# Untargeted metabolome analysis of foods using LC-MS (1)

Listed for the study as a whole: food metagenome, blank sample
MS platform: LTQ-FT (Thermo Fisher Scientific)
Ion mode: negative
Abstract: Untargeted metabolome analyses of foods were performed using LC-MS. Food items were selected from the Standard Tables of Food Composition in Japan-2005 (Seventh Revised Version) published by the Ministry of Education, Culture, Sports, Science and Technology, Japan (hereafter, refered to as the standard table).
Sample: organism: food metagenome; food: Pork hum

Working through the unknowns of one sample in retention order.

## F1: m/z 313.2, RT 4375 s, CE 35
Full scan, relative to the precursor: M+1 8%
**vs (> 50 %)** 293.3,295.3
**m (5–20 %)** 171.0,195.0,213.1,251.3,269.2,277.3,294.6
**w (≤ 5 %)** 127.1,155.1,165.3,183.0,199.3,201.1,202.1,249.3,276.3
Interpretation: Ion formula probably C18H33O4-. The call may need more than this one scan.

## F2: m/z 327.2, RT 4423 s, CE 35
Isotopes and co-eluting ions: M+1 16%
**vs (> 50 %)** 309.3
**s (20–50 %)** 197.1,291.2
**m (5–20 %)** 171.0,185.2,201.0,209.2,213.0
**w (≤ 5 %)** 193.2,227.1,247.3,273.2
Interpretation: Ion formula probably C18H31O5-. The call may need more than this one scan.

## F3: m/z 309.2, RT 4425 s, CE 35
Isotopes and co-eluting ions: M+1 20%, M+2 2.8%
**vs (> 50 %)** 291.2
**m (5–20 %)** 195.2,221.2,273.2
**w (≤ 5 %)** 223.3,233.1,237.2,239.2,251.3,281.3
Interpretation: Ion formula probably C18H29O4-. The call may need more than this one scan.

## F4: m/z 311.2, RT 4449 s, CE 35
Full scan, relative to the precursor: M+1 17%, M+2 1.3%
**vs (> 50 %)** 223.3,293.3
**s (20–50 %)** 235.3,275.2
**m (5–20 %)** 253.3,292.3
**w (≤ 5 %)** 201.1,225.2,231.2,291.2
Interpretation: Ion formula probably C18H31O4-. The call may need more than this one scan.

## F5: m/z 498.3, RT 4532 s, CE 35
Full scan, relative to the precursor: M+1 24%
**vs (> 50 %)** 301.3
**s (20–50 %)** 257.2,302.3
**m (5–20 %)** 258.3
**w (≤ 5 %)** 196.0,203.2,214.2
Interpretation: Ion formula probably C25H41NO7P-. The call may need more than this one scan.

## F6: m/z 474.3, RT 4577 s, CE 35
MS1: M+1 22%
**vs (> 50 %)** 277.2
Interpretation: A weak lead: LPE 18:3, C23H42NO7P, [M-H]-. The call may need more than this one scan. Estimated probability 0.57.

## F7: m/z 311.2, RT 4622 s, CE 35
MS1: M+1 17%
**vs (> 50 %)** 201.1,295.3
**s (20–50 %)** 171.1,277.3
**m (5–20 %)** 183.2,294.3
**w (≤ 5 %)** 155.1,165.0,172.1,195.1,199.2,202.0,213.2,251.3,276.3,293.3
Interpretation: Ion formula probably C18H31O4-. The call may need more than this one scan.

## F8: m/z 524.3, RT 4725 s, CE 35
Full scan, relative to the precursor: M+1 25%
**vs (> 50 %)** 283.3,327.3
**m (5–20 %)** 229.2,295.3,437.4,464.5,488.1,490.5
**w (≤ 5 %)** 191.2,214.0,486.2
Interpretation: Ion formula probably C27H43NO7P-. The call may need more than this one scan. Estimated probability 0.70.

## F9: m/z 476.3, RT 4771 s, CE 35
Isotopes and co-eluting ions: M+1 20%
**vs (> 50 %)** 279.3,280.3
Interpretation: Ion formula probably C23H43NO7P-. The call may need more than this one scan.

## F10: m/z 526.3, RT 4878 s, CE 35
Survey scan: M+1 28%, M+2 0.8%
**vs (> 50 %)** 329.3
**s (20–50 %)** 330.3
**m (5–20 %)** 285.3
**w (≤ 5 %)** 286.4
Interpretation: Ion formula probably C27H45NO7P-. The call may need more than this one scan.

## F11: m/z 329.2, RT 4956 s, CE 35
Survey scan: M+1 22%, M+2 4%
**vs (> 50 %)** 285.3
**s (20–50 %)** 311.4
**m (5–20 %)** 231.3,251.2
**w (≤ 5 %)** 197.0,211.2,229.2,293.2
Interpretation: Ion formula probably C22H33O2-. The call may need more than this one scan.

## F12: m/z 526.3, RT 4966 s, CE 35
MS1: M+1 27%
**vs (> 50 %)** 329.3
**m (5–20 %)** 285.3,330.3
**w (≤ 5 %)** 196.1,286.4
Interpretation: Ion formula probably C27H45NO7P-. The call may need more than this one scan.

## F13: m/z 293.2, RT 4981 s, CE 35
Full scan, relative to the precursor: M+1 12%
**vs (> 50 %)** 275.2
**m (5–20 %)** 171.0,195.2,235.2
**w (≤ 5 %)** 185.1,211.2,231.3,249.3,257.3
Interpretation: Ion formula probably C18H29O3-. The call may need more than this one scan.

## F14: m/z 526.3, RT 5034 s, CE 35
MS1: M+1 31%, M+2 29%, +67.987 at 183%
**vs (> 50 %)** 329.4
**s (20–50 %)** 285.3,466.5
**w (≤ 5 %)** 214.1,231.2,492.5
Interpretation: Ion formula probably C27H45NO7P-. The call may need more than this one scan.

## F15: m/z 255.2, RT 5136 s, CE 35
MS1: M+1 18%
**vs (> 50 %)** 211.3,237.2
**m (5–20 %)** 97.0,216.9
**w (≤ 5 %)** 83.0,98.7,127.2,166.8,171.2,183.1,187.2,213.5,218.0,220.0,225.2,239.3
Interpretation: Ion formula probably C16H31O2-. The call may need more than this one scan.

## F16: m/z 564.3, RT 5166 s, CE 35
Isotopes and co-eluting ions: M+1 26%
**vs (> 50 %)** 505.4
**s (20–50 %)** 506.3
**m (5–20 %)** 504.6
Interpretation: Ion formula probably C27H51NO9P-. The call may need more than this one scan.
